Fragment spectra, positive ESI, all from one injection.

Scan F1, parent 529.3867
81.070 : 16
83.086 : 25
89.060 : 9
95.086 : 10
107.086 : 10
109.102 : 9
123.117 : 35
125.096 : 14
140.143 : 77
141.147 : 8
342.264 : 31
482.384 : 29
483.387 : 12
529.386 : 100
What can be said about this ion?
C28H53N2O7+; most likely C28H52N2O7 as [M+H]+. No structure assigned. A better scan would help confirm this. Confidence 0.70. It comes off at 265 s.
Fragment ions: 81.070 C6H9+; 83.086 C6H11+; 95.086 C7H11+; 107.086 C8H11+; 109.102 C8H13+; 123.117 C9H15+; 125.096 C8H13O+; 140.143 C9H18N+; 342.264 C19H36NO4+; 529.386 C28H53N2O7+ (precursor)

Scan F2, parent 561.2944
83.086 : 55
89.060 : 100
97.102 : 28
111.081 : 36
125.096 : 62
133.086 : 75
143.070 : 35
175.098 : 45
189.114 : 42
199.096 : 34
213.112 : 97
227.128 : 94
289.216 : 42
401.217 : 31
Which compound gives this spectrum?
Low-mass fragments fit 143.070 C7H11O3+, 133.086 C6H13O3+, 125.096 C8H13O+, 111.081 C7H11O+, 97.102 C7H13+, 89.060 C4H9O2+, 83.086 C6H11+. No formula scored well. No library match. It comes off at 265 s.

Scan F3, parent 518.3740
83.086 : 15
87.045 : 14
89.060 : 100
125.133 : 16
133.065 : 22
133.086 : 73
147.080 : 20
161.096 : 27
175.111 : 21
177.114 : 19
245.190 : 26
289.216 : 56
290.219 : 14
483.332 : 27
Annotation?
Low-mass fragments fit 133.086 C6H13O3+, 125.133 C9H17+, 89.060 C4H9O2+, 87.045 C4H7O2+, 83.086 C6H11+. No formula scored well. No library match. It comes off at 266 s.

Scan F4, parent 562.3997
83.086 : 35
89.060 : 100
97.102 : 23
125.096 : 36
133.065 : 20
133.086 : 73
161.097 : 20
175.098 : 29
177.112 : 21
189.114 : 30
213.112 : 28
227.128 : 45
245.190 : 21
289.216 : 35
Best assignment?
Low-mass fragments fit 133.086 C6H13O3+, 125.096 C8H13O+, 97.102 C7H13+, 89.060 C4H9O2+, 83.086 C6H11+. No formula scored well. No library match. It comes off at 267 s.

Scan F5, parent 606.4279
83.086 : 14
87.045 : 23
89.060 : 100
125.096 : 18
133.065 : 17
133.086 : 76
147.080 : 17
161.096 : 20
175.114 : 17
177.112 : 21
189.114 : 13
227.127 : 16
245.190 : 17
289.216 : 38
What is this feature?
Low-mass fragments fit 133.086 C6H13O3+, 125.096 C8H13O+, 89.060 C4H9O2+, 87.045 C4H7O2+, 83.086 C6H11+. No formula scored well. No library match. It comes off at 268 s.

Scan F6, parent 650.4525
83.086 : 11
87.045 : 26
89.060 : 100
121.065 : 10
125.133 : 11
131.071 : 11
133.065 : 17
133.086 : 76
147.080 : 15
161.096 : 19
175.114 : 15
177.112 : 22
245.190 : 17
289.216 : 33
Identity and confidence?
Low-mass fragments fit 133.086 C6H13O3+, 131.071 C6H11O3+, 125.133 C9H17+, 121.065 C8H9O+, 89.060 C4H9O2+, 87.045 C4H7O2+, 83.086 C6H11+. No formula scored well. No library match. It comes off at 268 s.

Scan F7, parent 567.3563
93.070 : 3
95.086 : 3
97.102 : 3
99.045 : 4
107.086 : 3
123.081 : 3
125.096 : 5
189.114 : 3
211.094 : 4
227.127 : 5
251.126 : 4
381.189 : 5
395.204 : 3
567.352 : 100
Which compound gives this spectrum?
Low-mass fragments fit 125.096 C8H13O+, 123.081 C8H11O+, 107.086 C8H11+, 99.045 C5H7O2+, 97.102 C7H13+, 95.086 C7H11+, 93.070 C7H9+. No formula scored well. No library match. It comes off at 268 s.

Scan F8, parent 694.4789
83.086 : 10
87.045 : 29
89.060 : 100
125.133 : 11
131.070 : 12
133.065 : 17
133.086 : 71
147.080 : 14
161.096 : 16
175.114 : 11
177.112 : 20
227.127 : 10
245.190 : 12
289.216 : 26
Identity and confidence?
Low-mass fragments fit 133.086 C6H13O3+, 131.070 C6H11O3+, 125.133 C9H17+, 89.060 C4H9O2+, 87.045 C4H7O2+, 83.086 C6H11+. No formula scored well. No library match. It comes off at 269 s.

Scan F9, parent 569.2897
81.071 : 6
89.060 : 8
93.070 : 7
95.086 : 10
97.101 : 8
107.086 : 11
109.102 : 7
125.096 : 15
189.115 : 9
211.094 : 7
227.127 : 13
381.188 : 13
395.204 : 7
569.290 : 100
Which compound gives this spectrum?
Low-mass fragments fit 125.096 C8H13O+, 109.102 C8H13+, 107.086 C8H11+, 97.101 C7H13+, 95.086 C7H11+, 93.070 C7H9+, 89.060 C4H9O2+, 81.071 C6H9+. No formula scored well. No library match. It comes off at 269 s.

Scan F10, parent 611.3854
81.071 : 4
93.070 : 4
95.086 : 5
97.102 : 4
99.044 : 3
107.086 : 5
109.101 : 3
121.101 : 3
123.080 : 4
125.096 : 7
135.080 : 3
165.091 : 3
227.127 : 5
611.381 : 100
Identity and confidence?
Low-mass fragments fit 125.096 C8H13O+, 123.080 C8H11O+, 121.101 C9H13+, 109.101 C8H13+, 107.086 C8H11+, 99.044 C5H7O2+, 97.102 C7H13+, 95.086 C7H11+, 93.070 C7H9+, 81.071 C6H9+. No formula scored well. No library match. It comes off at 270 s.

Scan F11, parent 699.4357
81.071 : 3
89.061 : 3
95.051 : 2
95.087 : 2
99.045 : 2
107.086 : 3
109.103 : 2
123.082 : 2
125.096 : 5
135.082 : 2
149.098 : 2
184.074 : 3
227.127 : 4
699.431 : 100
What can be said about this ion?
Low-mass fragments fit 125.096 C8H13O+, 107.086 C8H11+, 81.071 C6H9+. No formula scored well. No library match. It comes off at 270 s.

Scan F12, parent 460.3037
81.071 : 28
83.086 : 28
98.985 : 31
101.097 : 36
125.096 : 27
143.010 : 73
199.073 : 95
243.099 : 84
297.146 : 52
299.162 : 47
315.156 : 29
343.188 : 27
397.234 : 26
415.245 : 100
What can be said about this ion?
C20H47NO8P+; most likely C20H43O8P as [M+NH4]+. No structure assigned. Confidence 0.77. It comes off at 271 s.
Fragment ions: 81.071 C6H9+; 83.086 C6H11+; 98.985 H4O4P+; 101.097 C6H13O+; 125.096 C8H13O+; 143.010 C2H8O5P+; 199.073 C6H16O5P+; 243.099 C8H20O6P+; 299.162 C12H28O6P+; 315.156 C12H28O7P+; 343.188 C14H32O7P+; 397.234 C18H38O7P+ loss of C2H9NO; 415.245 C18H40O8P+ loss of C2H7N

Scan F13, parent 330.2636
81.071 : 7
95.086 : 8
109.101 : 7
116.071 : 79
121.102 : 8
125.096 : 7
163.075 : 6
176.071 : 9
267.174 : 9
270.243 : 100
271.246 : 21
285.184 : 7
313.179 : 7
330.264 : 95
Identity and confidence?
C18H36NO4+; most likely C18H35NO4 as [M+H]+. No structure assigned. Confidence 0.75. It comes off at 272 s.
Fragment ions: 81.071 C6H9+; 95.086 C7H11+; 109.101 C8H13+; 116.071 C5H10NO2+; 121.102 C9H13+; 125.096 C8H13O+; 163.075 C10H11O2+; 270.243 C16H32NO2+ loss of C2H4O2; 330.264 C18H36NO4+ (precursor)
Structure candidates for C18H35NO4 [M+H]+, most likely first: 22% CCCCCCCCCCCCNC(C(=O)O)C(C)OC(C)=O; 9% 3-[2-carboxyethyl(dodecyl)amino]propanoic acid, CCCCCCCCCCCCN(CCC(=O)O)CCC(=O)O; 69% something else

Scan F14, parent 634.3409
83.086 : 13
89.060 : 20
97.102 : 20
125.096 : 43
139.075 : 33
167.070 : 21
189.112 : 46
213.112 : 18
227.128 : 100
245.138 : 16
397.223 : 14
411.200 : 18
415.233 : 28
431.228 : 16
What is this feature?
Tentative composition C30H52NO13+. Confidence 0.69. It comes off at 272 s.
Fragment ions: 83.086 C6H11+; 89.060 C4H9O2+; 97.102 C7H13+; 125.096 C8H13O+; 139.075 C8H11O2+; 167.070 C9H11O3+; 189.112 C9H17O4+; 213.112 C11H17O4+; 227.128 C12H19O4+; 245.138 C12H21O5+; 397.223 C21H33O7+; 411.200 C21H31O8+; 415.233 C21H35O8+; 431.228 C21H35O9+

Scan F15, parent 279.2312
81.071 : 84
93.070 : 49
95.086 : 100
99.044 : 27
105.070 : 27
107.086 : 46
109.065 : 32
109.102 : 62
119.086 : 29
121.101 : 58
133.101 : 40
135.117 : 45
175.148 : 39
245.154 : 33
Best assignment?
Probably FA 18:3, C18H30O2, as [M+H]+. Confidence 0.77. It comes off at 272 s.
Fragment ions: 81.071 C6H9+; 93.070 C7H9+; 95.086 C7H11+; 99.044 C5H7O2+; 105.070 C8H9+; 107.086 C8H11+; 109.065 C7H9O+; 109.102 C8H13+; 119.086 C9H11+; 121.101 C9H13+; 133.101 C10H13+; 135.117 C10H15+; 175.148 C13H19+

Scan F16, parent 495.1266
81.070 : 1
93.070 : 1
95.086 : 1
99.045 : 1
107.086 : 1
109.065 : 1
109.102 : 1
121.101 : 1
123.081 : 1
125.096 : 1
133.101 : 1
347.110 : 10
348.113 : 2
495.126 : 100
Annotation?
C24H24NaO10+; most likely C24H24O10 as [M+Na]+. No structure assigned. Another ion of the same compound would help confirm this. Confidence 0.75. It comes off at 274 s.
Fragment ions: 81.070 C6H9+; 93.070 C7H9+; 95.086 C7H11+; 99.045 C5H7O2+; 107.086 C8H11+; 109.065 C7H9O+; 109.102 C8H13+; 121.101 C9H13+; 123.081 C8H11O+; 125.096 C8H13O+; 133.101 C10H13+; 347.110 C16H20NaO7+; 495.126 C24H24NaO10+ (precursor)

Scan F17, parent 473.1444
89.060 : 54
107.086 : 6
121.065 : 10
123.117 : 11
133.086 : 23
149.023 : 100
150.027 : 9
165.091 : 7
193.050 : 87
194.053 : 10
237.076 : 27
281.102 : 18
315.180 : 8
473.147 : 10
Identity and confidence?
[M+H]+ of C24H24O10; a weak lead is O=C1OCCOCCOC(=O)c2ccccc2C(=O)OCCOCCOC(=O)c2ccccc21 or something close to it. Confidence 0.50. It comes off at 274 s.
Fragment ions: 89.060 C4H9O2+; 107.086 C8H11+; 121.065 C8H9O+; 123.117 C9H15+; 133.086 C6H13O3+; 149.023 C8H5O3+; 165.091 C10H13O2+; 193.050 C10H9O4+; 237.076 C12H13O5+; 281.102 C14H17O6+; 473.147 C24H25O10+ (precursor)
Structure candidates for C24H24O10 [M+H]+, most likely first: 43% O=C1OCCOCCOC(=O)c2ccccc2C(=O)OCCOCCOC(=O)c2ccccc21; 10% O=C1OCCOCCOC(=O)c2ccc(cc2)C(=O)OCCOCCOC(=O)c2ccc1cc2; 47% something else

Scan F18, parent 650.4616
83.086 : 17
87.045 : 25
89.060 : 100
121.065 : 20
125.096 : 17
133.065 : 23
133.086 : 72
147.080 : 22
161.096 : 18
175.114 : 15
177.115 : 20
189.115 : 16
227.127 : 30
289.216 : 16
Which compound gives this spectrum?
Candidate ion formulas, none certain: C37H64NO8+ (89% of fragment height). If C37H64NO8+: fragment formulas: 289.216 C19H29O2+, 227.127 C12H19O4+, 161.096 C11H13O+, 147.080 C10H11O+, 133.065 C9H9O+, 125.096 C8H13O+, 121.065 C8H9O+, 87.045 C4H7O2+, 83.086 C6H11+. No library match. It comes off at 275 s.

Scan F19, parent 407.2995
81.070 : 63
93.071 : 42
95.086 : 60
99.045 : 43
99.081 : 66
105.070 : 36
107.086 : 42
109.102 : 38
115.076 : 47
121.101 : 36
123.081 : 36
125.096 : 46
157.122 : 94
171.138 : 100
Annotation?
Tentative composition C21H43O7+. Another ion of the same compound would help confirm this. Confidence 0.52. It comes off at 275 s.
Fragment ions: 81.070 C6H9+; 93.071 C7H9+; 95.086 C7H11+; 99.045 C5H7O2+; 99.081 C6H11O+; 105.070 C8H9+; 107.086 C8H11+; 109.102 C8H13+; 115.076 C6H11O2+; 121.101 C9H13+; 123.081 C8H11O+; 125.096 C8H13O+; 157.122 C9H17O2+; 171.138 C10H19O2+

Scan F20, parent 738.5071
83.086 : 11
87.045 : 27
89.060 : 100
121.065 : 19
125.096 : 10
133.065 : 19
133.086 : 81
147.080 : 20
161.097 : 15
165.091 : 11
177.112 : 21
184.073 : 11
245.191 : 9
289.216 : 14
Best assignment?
Low-mass fragments fit 133.086 C6H13O3+, 125.096 C8H13O+, 121.065 C8H9O+, 89.060 C4H9O2+, 87.045 C4H7O2+, 83.086 C6H11+. No formula scored well. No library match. It comes off at 277 s.

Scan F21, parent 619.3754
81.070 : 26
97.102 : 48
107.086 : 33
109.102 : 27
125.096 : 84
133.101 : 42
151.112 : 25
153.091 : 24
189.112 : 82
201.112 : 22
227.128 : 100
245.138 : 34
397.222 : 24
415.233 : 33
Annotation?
Low-mass fragments fit 151.112 C10H15O+, 133.101 C10H13+, 125.096 C8H13O+, 109.102 C8H13+, 107.086 C8H11+, 97.102 C7H13+, 81.070 C6H9+. No formula scored well. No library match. It comes off at 278 s.

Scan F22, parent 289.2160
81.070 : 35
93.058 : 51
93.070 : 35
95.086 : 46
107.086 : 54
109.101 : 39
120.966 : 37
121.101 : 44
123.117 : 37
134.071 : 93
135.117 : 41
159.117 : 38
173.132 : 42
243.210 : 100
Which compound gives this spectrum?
Precursor loses CH2O2 to 243.210. Low-mass fragments fit 173.132 C13H17+, 159.117 C12H15+, 135.117 C10H15+, 123.117 C9H15+, 121.101 C9H13+, 109.101 C8H13+, 107.086 C8H11+, 95.086 C7H11+, 93.070 C7H9+, 81.070 C6H9+. No formula scored well. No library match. It comes off at 281 s.

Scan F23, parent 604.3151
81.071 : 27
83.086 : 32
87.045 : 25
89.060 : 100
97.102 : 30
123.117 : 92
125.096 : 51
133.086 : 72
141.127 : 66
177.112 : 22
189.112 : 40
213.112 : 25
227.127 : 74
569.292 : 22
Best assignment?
Low-mass fragments fit 141.127 C9H17O+, 133.086 C6H13O3+, 125.096 C8H13O+, 123.117 C9H15+, 97.102 C7H13+, 89.060 C4H9O2+, 87.045 C4H7O2+, 83.086 C6H11+, 81.071 C6H9+. Candidate ion formulas, none certain: C29H50NO10S+ (96% of fragment height). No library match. It comes off at 281 s.

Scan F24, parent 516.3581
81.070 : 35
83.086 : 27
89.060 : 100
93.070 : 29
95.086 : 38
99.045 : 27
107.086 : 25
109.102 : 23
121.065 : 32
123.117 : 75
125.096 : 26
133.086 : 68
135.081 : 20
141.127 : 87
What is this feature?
Low-mass fragments fit 141.127 C9H17O+, 133.086 C6H13O3+, 125.096 C8H13O+, 123.117 C9H15+, 121.065 C8H9O+, 109.102 C8H13+, 107.086 C8H11+, 99.045 C5H7O2+, 95.086 C7H11+, 93.070 C7H9+, 89.060 C4H9O2+, 83.086 C6H11+, 81.070 C6H9+. No formula scored well. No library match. It comes off at 282 s.

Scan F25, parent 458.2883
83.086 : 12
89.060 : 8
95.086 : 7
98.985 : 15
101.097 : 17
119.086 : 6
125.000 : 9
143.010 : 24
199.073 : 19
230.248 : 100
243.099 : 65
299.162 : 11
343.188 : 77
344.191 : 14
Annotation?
Low-mass fragments fit 119.086 C9H11+, 101.097 C6H13O+, 95.086 C7H11+, 89.060 C4H9O2+, 83.086 C6H11+. No formula scored well. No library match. It comes off at 283 s.

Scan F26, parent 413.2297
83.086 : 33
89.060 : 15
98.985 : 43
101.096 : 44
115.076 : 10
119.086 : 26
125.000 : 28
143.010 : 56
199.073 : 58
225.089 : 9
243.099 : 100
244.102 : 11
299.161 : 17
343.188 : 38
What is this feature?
C18H38O8P+; most likely C18H37O8P as [M+H]+. No structure assigned. Likely class: Organic phosphoric acids and derivatives. A better scan would help confirm this. Confidence 0.84. It comes off at 283 s.
Fragment ions: 83.086 C6H11+; 89.060 C4H9O2+; 98.985 H4O4P+; 101.096 C6H13O+; 115.076 C6H11O2+; 119.086 C9H11+; 125.000 C2H6O4P+; 143.010 C2H8O5P+; 199.073 C6H16O5P+; 225.089 C8H18O5P+; 243.099 C8H20O6P+; 299.161 C12H28O6P+; 343.188 C14H32O7P+ loss of C4H6O

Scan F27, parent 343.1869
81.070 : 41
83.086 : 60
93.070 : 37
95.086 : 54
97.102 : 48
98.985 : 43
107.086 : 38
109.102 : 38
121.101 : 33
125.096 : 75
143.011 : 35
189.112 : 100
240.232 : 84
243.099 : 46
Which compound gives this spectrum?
Tentative composition C17H23N6O2+. The call may need more than this one scan. Confidence 0.58. It comes off at 284 s.
Fragment ions: 81.070 C6H9+; 83.086 C6H11+; 93.070 C7H9+; 95.086 C7H11+; 97.102 C7H13+; 107.086 C8H11+; 109.102 C8H13+; 121.101 C9H13+; 125.096 C8H13O+; 243.099 C11H11N6O+
Structure candidates for C17H22N6O2 [M+H]+, most likely first: 30% NC(N)=NCCCC1NC(=O)C(Cc2c[nH]c3ccccc23)NC1=O; 70% something else

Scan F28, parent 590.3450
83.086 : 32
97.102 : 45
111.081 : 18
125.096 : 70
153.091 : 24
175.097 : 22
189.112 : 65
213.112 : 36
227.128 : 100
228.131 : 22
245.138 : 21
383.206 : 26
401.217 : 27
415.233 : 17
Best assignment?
Low-mass fragments fit 125.096 C8H13O+, 111.081 C7H11O+, 97.102 C7H13+, 83.086 C6H11+. No formula scored well. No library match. It comes off at 284 s.

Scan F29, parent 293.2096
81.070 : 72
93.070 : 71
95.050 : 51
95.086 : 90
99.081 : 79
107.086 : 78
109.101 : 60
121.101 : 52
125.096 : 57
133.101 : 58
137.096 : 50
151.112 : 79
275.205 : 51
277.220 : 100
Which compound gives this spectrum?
Low-mass fragments fit 151.112 C10H15O+, 137.096 C9H13O+, 133.101 C10H13+, 125.096 C8H13O+, 121.101 C9H13+, 109.101 C8H13+, 107.086 C8H11+, 99.081 C6H11O+, 95.086 C7H11+, 93.070 C7H9+, 81.070 C6H9+. No formula scored well. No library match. It comes off at 285 s.

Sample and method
Source given for the study: environmental samples
Mass spectrometer: Q Exactive
Preparation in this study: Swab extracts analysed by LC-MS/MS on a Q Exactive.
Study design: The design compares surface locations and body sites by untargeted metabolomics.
Material: car surface swab
Area: Driver
Title: MS Human habitat Group 3
Keywords: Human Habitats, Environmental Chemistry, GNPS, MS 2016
